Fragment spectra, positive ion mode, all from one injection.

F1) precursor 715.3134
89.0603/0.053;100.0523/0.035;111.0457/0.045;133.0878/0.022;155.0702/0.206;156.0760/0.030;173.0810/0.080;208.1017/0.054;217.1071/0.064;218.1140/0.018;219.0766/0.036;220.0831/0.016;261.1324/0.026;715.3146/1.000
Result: Likely formula C32H52O16 ([M+Na]+, ion C32H52NaO16+). Another ion of the same compound would help confirm this. RT = 302 s

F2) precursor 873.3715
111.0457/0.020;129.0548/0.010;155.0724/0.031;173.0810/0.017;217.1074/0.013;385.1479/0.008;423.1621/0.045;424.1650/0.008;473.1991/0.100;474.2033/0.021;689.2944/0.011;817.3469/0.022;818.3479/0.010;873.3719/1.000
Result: Tentative composition C39H62NaO20+. Another ion of the same compound would help confirm this. RT = 303 s

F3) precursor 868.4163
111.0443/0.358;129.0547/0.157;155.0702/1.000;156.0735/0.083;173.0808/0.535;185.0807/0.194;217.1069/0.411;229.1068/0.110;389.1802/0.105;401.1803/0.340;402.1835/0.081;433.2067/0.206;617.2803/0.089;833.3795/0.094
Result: Fragment formulas: 217.1069 C10H17O5+, 173.0808 C8H13O4+, 155.0702 C8H11O3+. Tentative composition C39H66NO20+. RT = 303 s

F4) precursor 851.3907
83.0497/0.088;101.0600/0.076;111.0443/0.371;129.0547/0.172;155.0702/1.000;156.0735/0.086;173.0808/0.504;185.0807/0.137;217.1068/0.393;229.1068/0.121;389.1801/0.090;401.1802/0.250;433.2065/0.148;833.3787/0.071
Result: Tentative composition C39H63O20+. RT = 304 s

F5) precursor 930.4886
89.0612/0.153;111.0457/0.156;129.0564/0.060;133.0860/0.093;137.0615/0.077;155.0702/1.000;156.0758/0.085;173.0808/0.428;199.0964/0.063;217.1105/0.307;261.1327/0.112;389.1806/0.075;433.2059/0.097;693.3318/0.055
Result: Tentative composition C42H76NO21+. RT = 304 s

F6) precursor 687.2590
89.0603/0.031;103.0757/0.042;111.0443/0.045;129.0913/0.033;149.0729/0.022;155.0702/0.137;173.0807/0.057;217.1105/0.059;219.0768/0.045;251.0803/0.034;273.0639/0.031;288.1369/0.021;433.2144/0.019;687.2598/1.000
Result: Likely formula C30H48O15 ([M+K]+, ion C30H48KO15+). Another ion of the same compound would help confirm this. RT = 305 s

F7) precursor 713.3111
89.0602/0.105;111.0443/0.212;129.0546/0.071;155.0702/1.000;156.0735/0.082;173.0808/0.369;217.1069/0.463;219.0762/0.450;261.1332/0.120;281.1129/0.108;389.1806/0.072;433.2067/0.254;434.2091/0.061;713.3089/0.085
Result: Low-mass fragments fit 89.0602 C4H9O2+. RT = 306 s

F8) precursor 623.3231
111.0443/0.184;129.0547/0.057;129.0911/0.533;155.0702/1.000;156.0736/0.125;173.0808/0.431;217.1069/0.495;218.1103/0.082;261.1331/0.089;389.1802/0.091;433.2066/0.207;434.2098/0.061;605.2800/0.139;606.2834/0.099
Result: Tentative composition C29H51O14+. Another ion of the same compound would help confirm this. RT = 306 s

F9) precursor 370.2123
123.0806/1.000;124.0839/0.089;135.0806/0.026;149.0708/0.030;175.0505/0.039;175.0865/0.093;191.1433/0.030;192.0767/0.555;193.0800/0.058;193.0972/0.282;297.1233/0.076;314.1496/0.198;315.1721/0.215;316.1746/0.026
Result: Precursor loses C4H8 to 314.1496. Assigned ions: 315.1721 C18H23N2O3+, 314.1496 C17H20N3O3+, 193.0972 C10H13N2O2+, 192.0767 C9H10N3O2+, 175.0865 C10H11N2O+, 123.0806 C8H11O+. Likely formula C21H27N3O3 ([M+H]+, ion C21H28N3O3+). RT = 307 s

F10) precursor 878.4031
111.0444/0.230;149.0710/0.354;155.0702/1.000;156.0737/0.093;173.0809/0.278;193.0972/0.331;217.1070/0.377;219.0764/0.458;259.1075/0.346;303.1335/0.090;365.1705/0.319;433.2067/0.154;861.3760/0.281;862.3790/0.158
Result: Precursor loses NH3 to 861.3760. Main product ions: 219.0764 C11H11N2O3+, 155.0702 C8H11O3+. Tentative composition C41H60N5O16+. RT = 308 s

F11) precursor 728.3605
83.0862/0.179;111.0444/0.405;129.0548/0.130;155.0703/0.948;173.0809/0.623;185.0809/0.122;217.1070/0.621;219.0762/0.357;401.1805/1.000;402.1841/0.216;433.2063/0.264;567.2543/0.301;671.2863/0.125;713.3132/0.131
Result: Low-mass fragments fit 83.0862 C6H11+. Formula candidates: C46H50NO7+ (93% of fragment height). RT = 309 s

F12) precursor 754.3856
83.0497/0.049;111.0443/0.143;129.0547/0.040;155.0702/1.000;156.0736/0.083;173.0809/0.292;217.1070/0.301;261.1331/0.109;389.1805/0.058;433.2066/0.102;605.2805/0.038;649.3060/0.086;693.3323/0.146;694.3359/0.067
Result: Likely formula C34H56O17 ([M+NH4]+, ion C34H60NO17+). RT = 310 s

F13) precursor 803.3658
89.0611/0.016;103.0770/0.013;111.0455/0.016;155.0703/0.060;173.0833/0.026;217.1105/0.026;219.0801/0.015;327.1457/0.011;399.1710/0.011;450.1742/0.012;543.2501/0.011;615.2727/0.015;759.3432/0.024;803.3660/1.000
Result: Low-mass fragments fit 111.0455 C6H7O2+, 103.0770 C5H11O2+, 89.0611 C4H9O2+. Commonly read as 89.0611 (polyethylene glycol unit), though other structures fit. RT = 310 s

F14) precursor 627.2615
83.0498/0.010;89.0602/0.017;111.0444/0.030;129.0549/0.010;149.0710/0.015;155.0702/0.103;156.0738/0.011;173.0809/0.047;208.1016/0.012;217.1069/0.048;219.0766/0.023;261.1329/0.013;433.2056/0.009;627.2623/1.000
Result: Tentative composition C28H44NaO14+. Another ion of the same compound would help confirm this. RT = 311 s

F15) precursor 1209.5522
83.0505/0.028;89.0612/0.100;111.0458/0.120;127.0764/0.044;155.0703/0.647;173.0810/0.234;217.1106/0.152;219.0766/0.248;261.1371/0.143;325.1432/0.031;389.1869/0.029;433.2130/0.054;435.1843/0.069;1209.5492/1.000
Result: Tentative composition C56H89O28+. Another ion of the same compound would help confirm this. RT = 313 s

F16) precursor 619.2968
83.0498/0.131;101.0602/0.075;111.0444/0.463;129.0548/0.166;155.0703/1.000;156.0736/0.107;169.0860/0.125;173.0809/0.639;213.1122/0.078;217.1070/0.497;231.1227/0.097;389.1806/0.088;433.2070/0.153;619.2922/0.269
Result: Tentative composition C29H47O14+. Another ion of the same compound would help confirm this. RT = 314 s

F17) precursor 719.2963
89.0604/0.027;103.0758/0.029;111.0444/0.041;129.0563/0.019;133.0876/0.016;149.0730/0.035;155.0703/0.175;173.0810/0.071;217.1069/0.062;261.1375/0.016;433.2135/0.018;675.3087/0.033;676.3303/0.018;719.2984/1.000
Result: Precursor loses CO2 to 675.3087. Low-mass fragments fit 89.0604 C4H9O2+. Commonly read as 89.0604 (polyethylene glycol unit), though other structures fit. RT = 315 s

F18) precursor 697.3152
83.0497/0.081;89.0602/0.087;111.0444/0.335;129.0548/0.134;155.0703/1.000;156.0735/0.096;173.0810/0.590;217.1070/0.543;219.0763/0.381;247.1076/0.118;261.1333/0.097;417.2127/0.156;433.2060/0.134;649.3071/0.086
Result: Low-mass fragments fit 89.0602 C4H9O2+. RT = 315 s

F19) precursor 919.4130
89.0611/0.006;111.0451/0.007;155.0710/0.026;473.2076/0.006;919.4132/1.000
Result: Likely formula C41H68O21 ([M+Na]+, ion C41H68NaO21+). Another ion of the same compound would help confirm this. RT = 315 s

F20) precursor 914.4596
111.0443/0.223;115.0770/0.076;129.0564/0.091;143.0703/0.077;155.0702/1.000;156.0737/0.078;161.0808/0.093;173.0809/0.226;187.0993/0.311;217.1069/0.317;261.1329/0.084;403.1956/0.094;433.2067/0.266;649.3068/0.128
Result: Fragments: 649.3068 C30H49O15+, 433.2067 C20H33O10+, 217.1069 C10H17O5+, 173.0809 C8H13O4+, 155.0702 C8H11O3+, 111.0443 C6H7O2+. Tentative composition C41H72NO21+. RT = 316 s

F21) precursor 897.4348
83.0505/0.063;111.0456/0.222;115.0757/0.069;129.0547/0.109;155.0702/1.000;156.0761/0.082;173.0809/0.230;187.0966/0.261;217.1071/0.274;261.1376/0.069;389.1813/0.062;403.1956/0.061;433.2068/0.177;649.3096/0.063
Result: Tentative composition C41H69O21+. Another ion of the same compound would help confirm this. RT = 317 s

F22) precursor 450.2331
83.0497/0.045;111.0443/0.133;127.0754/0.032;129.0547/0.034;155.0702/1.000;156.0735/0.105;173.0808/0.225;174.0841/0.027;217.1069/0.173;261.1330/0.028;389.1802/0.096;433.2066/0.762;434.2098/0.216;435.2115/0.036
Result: Precursor loses NH3 to 433.2066. [M+NH4]+ of C20H32O10, probably 1,4,7,14,17,20-hexaoxacyclohexacosane-8,13,21,26-tetrone, O=C1CCCCC(=O)OCCOCCOC(=O)CCCCC(=O)OCCOCCO1. Class: Carboxylic acids and derivatives. RT = 317 s.
Ranked candidates for C20H32O10 [M+NH4]+: 1,4,7,14,17,20-hexaoxacyclohexacosane-8,13,21,26-tetrone, O=C1CCCCC(=O)OCCOCCOC(=O)CCCCC(=O)OCCOCCO1: 0.74; none of these: 0.26

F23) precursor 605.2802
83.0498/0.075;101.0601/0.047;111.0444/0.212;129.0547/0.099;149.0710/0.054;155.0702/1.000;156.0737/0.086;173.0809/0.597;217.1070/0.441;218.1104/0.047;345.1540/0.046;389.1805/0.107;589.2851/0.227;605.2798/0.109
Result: Likely formula C28H44O14 ([M+H]+, ion C28H45O14+). RT = 318 s

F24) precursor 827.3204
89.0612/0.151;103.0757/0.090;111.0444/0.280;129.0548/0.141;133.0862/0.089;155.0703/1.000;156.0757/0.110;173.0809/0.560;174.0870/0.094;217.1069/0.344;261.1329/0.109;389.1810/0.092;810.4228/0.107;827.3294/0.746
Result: Low-mass fragments fit 89.0612 C4H9O2+. Commonly read as 89.0612 (polyethylene glycol unit), though other structures fit. RT = 318 s

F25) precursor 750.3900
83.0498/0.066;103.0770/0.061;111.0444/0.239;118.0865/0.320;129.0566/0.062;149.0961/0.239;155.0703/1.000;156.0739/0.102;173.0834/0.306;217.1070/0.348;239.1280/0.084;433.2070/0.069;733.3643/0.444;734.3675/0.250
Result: Precursor loses NH3 to 733.3643. Formula candidates: C35H60NO16+ (93% of fragment height). Under C35H60NO16+: peaks explained: 733.3643 C35H57O16+, 155.0703 C8H11O3+. RT = 319 s

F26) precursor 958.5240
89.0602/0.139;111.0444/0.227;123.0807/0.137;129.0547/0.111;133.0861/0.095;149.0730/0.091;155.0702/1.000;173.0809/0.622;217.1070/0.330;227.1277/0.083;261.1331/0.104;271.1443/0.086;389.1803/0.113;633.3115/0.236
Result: Low-mass fragments fit 89.0602 C4H9O2+. RT = 319 s

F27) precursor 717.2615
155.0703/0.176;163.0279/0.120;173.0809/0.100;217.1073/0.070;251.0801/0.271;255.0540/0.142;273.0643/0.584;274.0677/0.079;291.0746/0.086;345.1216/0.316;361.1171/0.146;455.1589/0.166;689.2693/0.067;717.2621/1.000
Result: Precursor loses CO to 689.2693. RT = 320 s

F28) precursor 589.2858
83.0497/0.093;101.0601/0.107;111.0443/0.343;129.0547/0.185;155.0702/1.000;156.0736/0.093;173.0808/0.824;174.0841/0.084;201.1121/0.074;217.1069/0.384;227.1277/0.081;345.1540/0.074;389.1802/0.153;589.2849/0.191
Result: Tentative composition C28H45O13+. RT = 321 s

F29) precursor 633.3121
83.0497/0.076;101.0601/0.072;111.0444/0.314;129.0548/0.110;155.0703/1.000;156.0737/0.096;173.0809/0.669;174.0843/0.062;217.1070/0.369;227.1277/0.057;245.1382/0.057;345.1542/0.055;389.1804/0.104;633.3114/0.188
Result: Tentative composition C30H49O14+. RT = 321 s

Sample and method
Source: Homo sapiens
Instrument: Q Exactive
Study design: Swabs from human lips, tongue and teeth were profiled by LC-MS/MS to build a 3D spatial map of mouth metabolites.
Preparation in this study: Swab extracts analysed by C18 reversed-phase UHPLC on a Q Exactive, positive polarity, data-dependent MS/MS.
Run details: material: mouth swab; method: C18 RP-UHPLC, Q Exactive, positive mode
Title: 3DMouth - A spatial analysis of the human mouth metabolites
